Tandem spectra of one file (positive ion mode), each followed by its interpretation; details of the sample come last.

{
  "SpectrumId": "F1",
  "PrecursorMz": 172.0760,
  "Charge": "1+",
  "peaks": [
  {"mz": 130.0652, "intensity": 100, "label": "C9H8N+ (loss of C2H2O)"},
  {"mz": 172.0755, "intensity": 87, "label": "C11H10NO+ precursor"},
  {"mz": 55.0186, "intensity": 56, "label": "C3H3O+ (loss of C8H7N)"},
  {"mz": 148.9770, "intensity": 22},
  {"mz": 130.9664, "intensity": 9},
  {"mz": 154.1227, "intensity": 6},
  {"mz": 89.9402, "intensity": 6},
  {"mz": 107.9506, "intensity": 5},
  {"mz": 137.0955, "intensity": 4},
  {"mz": 125.9610, "intensity": 4},
  {"mz": 149.9405, "intensity": 3},
  {"mz": 89.0713, "intensity": 2},
  {"mz": 72.0448, "intensity": 1},
  {"mz": 123.9944, "intensity": 1}
]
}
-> [M+H-H2O]+ of C11H11NO2; best candidate, uncertain: Indole-3-propionic acid, O=C(O)CCc1c[nH]c2ccccc12. Confidence 0.55. Retention time: 201 s.
Chance of each structure for C11H11NO2 [M+H-H2O]+: Indole-3-propionic acid, O=C(O)CCc1c[nH]c2ccccc12: 55% | none of these: 45%

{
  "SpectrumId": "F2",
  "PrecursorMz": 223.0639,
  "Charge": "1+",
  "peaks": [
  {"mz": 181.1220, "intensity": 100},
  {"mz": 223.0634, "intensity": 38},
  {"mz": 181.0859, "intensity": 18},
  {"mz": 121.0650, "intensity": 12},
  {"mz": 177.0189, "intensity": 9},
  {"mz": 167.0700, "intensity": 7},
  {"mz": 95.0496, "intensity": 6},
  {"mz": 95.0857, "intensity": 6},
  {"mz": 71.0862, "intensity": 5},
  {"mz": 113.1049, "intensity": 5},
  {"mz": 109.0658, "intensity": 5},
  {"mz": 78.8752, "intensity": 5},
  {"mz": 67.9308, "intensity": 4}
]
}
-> Low-mass fragments fit 121.0650 C8H9O+, 95.0857 C7H11+, 95.0496 C6H7O+. Formula: undetermined. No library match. Retention time: 244 s.

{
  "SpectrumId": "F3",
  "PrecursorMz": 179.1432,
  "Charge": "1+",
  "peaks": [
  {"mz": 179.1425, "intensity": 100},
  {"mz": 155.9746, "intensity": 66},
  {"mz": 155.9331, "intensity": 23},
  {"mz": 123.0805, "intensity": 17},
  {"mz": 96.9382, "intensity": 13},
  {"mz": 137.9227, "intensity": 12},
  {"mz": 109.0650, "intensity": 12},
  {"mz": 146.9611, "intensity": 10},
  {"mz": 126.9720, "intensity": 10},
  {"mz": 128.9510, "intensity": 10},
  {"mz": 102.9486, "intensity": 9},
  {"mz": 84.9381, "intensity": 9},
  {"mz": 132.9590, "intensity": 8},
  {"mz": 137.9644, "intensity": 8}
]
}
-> The ion is C12H19O+. A better scan would help confirm this. Retention time: 314 s.

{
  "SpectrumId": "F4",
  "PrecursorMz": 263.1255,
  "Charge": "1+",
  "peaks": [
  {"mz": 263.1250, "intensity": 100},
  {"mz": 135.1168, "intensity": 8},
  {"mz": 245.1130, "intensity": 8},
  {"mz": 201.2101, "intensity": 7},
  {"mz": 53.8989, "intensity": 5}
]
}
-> Ion formula probably C13H20NaO4+. Another ion of the same compound would help confirm this. Retention time: 237 s.

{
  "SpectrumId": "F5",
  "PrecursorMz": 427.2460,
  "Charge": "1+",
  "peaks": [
  {"mz": 427.2461, "intensity": 100, "label": "C24H36NaO5+ precursor"},
  {"mz": 167.1043, "intensity": 18, "label": "C8H16NaO2+"},
  {"mz": 315.1195, "intensity": 13, "label": "C16H20NaO5+ (loss of C8H16)"},
  {"mz": 301.1402, "intensity": 11, "label": "C16H22NaO4+ (loss of C8H14O)"},
  {"mz": 189.0150, "intensity": 10, "label": "C8H6NaO4+"},
  {"mz": 296.8799, "intensity": 9},
  {"mz": 109.1309, "intensity": 7},
  {"mz": 163.0854, "intensity": 7},
  {"mz": 272.0688, "intensity": 7},
  {"mz": 132.9137, "intensity": 6},
  {"mz": 134.0607, "intensity": 6}
]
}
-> Ion formula probably C24H36NaO5+. Confidence 0.50. Retention time: 380 s.

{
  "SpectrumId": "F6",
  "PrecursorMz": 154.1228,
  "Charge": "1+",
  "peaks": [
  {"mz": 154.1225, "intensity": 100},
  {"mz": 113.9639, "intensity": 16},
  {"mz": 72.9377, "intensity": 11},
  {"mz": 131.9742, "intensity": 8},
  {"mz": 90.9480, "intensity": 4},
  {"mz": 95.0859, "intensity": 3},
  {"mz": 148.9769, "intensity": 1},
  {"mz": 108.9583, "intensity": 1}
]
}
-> Ion formula probably C9H16NO+. May be an in-source fragment. Retention time: 171 s.

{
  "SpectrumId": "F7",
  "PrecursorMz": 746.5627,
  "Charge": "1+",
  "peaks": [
  {"mz": 89.0602, "intensity": 100, "label": "C4H9O2+"},
  {"mz": 133.0859, "intensity": 54, "label": "C6H13O3+"},
  {"mz": 177.1119, "intensity": 17, "label": "C8H17O4+"},
  {"mz": 87.0445, "intensity": 8, "label": "C4H7O2+"},
  {"mz": 378.2903, "intensity": 5},
  {"mz": 129.0217, "intensity": 5},
  {"mz": 174.2043, "intensity": 5}
]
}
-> C37H80NO13+; most likely C37H76O13 as [M+NH4]+. No structure assigned. Confidence 0.89. Retention time: 360 s.
Chance of each structure for C37H76O13 [M+NH4]+: CCCCCCCCCCCCCOCCOCCOCCOCCOCCOCCOCCOCCOCCOCCOCCOCCO: 46% | CC(C)CCCCCCCCCCOCCOCCOCCOCCOCCOCCOCCOCCOCCOCCOCCOCCO: 4% | none of these: 50%

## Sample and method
Species: Homo sapiens
Acquired on: Q Exactive
Extract: methanol-water (1:1)
Treatment: anti-inflammatory diet
Time: visit T3
Clinical group: rheumatoid arthritis
Material: blood plasma
Method: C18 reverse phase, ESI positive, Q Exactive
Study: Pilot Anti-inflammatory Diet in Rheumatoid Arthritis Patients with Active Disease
